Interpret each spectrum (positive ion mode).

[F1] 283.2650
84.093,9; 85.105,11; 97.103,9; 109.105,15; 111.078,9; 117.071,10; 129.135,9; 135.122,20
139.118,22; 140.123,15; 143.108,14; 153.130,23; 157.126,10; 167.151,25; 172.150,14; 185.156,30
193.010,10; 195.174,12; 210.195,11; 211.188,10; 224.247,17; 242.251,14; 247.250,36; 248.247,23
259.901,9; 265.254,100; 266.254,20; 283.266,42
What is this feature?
Ion formula C18H35O2+; adduct and structure open. Observed at 454 s.

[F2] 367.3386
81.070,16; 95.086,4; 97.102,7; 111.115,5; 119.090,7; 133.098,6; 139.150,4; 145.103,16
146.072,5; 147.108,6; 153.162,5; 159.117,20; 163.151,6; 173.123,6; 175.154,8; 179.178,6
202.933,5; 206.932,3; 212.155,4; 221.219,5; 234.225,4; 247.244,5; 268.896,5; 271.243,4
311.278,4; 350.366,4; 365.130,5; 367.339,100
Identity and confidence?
Ion formula C27H43+; adduct and structure open. This scan alone may not settle the call. Observed at 474 s.

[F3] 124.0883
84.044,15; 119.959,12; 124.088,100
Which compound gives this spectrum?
Tentative composition C6H10N3+. This scan alone may not settle the call. Observed at 442 s.

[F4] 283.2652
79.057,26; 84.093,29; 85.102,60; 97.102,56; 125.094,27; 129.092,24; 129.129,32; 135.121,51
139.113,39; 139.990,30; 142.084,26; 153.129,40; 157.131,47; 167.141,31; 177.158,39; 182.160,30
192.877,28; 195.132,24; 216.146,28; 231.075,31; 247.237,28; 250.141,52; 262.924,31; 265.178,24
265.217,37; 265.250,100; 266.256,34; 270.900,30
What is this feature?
Tentative composition C18H35O2+. Much of the strong signal is not assigned to this ion. Observed at 461 s.

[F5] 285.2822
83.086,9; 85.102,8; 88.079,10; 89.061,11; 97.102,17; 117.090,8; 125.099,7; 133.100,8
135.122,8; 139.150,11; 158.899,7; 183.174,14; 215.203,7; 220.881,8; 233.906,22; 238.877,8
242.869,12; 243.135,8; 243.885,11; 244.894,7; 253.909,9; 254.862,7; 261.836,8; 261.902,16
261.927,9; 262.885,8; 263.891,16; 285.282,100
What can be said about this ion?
Tentative composition C18H37O2+. This scan alone may not settle the call. Observed at 514 s.

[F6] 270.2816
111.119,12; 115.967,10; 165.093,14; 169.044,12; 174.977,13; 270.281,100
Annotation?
Tentative composition C17H36NO+. This scan alone may not settle the call. Observed at 495 s.

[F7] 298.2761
81.071,6 = C6H9+; 85.103,6 = C6H13+; 101.061,4; 102.066,4; 115.962,3; 139.115,11; 149.132,5; 174.062,5
193.129,5; 197.193,6 = C13H25O+; 200.968,7; 211.211,5; 231.102,5; 234.897,5; 239.239,23 = C16H31O+; 256.981,5
257.213,5; 257.249,100 = C16H33O2+; 258.255,10; 259.248,4; 273.194,6; 273.979,4; 274.843,5; 275.258,10
276.085,4; 279.233,6
Best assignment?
Tentative composition C18H36NO2+. Observed at 444 s.

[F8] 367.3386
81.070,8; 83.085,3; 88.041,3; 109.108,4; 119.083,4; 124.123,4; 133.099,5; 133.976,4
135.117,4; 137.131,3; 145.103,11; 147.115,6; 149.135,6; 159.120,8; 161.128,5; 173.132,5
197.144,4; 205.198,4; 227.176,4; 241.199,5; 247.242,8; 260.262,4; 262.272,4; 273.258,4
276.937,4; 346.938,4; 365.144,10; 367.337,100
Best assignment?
Ion formula C27H43+; adduct and structure open. This scan alone may not settle the call. Observed at 472 s.

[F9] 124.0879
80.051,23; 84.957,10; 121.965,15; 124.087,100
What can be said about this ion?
Tentative composition C6H10N3+. This scan alone may not settle the call. Observed at 479 s.

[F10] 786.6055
86.098,3; 146.984,4; 184.075,100 = C5H15NO4P+; 185.079,4; 599.503,5; 600.502,4; 603.541,8 = C39H71O4+; 605.550,14
606.550,4; 724.495,4; 782.559,8; 783.568,14; 784.571,7; 786.602,44 = C44H85NO8P+ precursor
What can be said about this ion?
Ion formula C44H85NO8P+; adduct and structure open. This scan alone may not settle the call. Observed at 449 s.

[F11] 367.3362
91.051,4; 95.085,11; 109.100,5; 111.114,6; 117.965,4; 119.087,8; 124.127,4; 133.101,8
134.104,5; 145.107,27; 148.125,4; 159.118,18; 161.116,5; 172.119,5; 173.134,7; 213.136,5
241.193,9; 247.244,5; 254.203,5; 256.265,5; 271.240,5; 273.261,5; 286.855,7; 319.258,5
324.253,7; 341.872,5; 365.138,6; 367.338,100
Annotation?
Ion formula C27H43+; adduct and structure open. This scan alone may not settle the call. Observed at 473 s.

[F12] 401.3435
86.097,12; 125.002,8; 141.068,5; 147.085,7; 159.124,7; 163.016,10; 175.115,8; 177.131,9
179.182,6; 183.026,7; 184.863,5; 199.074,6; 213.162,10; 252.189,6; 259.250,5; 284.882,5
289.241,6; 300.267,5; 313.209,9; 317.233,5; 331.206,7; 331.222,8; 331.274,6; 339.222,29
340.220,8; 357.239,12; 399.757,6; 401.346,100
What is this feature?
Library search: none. Formula: undetermined. Low-mass fragments fit 159.124 C6H15N4O+, 86.097 C5H12N+. Observed at 497 s.

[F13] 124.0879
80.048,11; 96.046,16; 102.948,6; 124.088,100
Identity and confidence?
Tentative composition C6H10N3+. This scan alone may not settle the call. Observed at 476 s.

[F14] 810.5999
146.984,8; 184.075,100 = C5H15NO4P+; 207.988,5; 292.102,4; 628.536,4 = C40H70NO4+; 808.584,8; 810.599,32 = C46H85NO8P+ precursor
Which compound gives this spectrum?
Ion C46H85NO8P+, likely [M+H]+ of C46H84NO8P; structure open. This scan alone may not settle the call. Observed at 485 s.

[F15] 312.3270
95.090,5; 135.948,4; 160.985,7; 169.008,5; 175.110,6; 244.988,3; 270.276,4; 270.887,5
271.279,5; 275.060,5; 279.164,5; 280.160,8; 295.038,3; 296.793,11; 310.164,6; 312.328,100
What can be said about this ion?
Tentative composition C20H42NO+. This scan alone may not settle the call. Observed at 498 s.

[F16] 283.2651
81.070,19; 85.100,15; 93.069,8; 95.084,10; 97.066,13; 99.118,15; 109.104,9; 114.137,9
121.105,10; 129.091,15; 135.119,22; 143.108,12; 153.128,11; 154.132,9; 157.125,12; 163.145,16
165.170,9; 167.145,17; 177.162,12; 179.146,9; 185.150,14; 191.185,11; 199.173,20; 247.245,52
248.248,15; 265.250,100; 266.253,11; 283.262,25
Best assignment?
Ion formula C18H35O2+; adduct and structure open. Observed at 455 s.

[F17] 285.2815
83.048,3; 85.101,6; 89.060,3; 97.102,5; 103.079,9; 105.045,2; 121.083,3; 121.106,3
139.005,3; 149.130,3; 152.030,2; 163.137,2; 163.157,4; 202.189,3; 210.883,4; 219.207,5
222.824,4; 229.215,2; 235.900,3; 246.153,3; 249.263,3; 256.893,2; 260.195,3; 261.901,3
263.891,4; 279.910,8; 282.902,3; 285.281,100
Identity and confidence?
Ion formula C18H37O2+; adduct and structure open. This scan alone may not settle the call. Observed at 516 s.

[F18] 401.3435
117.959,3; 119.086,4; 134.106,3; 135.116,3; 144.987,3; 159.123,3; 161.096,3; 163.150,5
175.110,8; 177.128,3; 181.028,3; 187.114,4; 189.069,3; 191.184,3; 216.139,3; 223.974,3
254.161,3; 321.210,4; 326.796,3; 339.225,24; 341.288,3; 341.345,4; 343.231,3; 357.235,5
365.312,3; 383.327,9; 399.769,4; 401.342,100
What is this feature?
Tentative composition C27H45O2+. Observed at 500 s.

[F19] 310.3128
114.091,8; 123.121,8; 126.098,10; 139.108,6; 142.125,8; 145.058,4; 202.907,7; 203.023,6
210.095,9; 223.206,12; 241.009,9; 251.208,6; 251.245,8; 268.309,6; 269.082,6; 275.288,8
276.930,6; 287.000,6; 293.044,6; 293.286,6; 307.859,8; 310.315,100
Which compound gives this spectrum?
Tentative composition C20H40NO+. This scan alone may not settle the call. Observed at 464 s.

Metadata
Organism or sample type: Mus musculus
Instrument: Bruker impact HD (Q-TOF)
Sample: time: embryonic day 17.5; material: maternal brain
Study: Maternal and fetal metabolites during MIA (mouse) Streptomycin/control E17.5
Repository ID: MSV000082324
